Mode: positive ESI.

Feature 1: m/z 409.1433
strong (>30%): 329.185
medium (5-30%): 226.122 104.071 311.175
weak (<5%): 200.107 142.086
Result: Mass differences fit SO3 to 329.185. Tentative formulas, best first: C19H25N2O6S+ (100% of fragment height). Top candidate: [M+H]+ of C19H24N2O6S. Under C19H25N2O6S+: peaks explained: 329.185 C19H25N2O3+, 311.175 C19H23N2O2+, 226.122 C15H16NO+, 104.071 C4H10NO2+. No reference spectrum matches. It comes off at 295 s.

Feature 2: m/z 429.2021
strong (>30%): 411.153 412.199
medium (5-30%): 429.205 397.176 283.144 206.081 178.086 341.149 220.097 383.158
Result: Ion C23H29N2O6+, likely [M+H]+ of C23H28N2O6; structure open. Confidence 0.82. It comes off at 295 s.
Peaks:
- 178.086 C10H12NO2+
- 206.081 C11H12NO3+
- 220.097 C12H14NO3+
- 283.144 C17H19N2O2+ (loss of C6H10O4)
- 341.149 C19H21N2O4+ (loss of C4H8O2)
- 397.176 C22H25N2O5+ (loss of CH4O)
- 412.199 C23H28N2O5+•
- 429.205 C23H29N2O6+ precursor

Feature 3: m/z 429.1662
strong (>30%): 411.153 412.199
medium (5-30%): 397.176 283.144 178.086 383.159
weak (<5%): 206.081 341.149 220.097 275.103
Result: Ion C22H25N2O7+, likely [M+H]+ of C22H24N2O7; structure open. Confidence 0.86. It comes off at 295 s.
Peaks:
- 178.086 C10H12NO2+
- 206.081 C11H12NO3+
- 220.097 C12H14NO3+
- 275.103 C14H15N2O4+ (loss of C8H10O3)
- 283.144 C17H19N2O2+ (loss of C5H6O5)
- 341.149 C19H21N2O4+ (loss of C3H4O3)
- 383.159 C21H23N2O5+ (loss of CH2O2)
- 411.153 C22H23N2O6+ (loss of H2O)

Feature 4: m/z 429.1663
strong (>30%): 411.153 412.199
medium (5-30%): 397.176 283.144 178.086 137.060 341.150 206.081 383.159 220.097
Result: Ion C22H25N2O7+, likely [M+H]+ of C22H24N2O7; structure open. It comes off at 296 s.

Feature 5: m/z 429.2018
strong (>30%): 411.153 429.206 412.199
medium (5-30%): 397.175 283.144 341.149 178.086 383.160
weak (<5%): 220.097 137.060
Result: Ion C23H29N2O6+, likely [M+H]+ of C23H28N2O6; structure open. It comes off at 296 s.

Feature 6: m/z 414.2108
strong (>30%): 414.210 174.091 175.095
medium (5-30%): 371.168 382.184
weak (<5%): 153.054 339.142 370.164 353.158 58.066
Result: Ion formula C23H29N2O5+; adduct and structure open. What was isolated is the M+1 isotope of that ion. It comes off at 297 s.

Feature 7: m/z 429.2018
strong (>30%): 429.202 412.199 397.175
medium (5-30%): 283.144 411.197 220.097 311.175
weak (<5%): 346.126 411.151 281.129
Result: Ion formula probably C23H29N2O6+. Confidence 0.77. It comes off at 297 s.
Peaks:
- 220.097 C12H14NO3+
- 281.129 C17H17N2O2+ (loss of C6H12O4)
- 283.144 C17H19N2O2+ (loss of C6H10O4)
- 311.175 C19H23N2O2+ (loss of C4H6O4)
- 397.175 C22H25N2O5+ (loss of CH4O)
- 412.199 C23H28N2O5+•
- 429.202 C23H29N2O6+ precursor

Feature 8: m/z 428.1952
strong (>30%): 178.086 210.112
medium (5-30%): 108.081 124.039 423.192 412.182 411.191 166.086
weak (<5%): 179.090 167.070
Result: Small ions: 108.081 C7H10N+. Tentative formulas, best first: C17H34NO9S+ (73% of fragment height). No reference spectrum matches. It comes off at 301 s.

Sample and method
Organism: Ochrosia elliptica
MS platform: Orbitrap Fusion
Study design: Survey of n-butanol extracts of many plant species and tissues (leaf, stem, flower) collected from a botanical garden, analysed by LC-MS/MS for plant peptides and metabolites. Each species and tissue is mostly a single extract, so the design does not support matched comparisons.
Material: stem
Setting: botanical garden, adult live plants
Title: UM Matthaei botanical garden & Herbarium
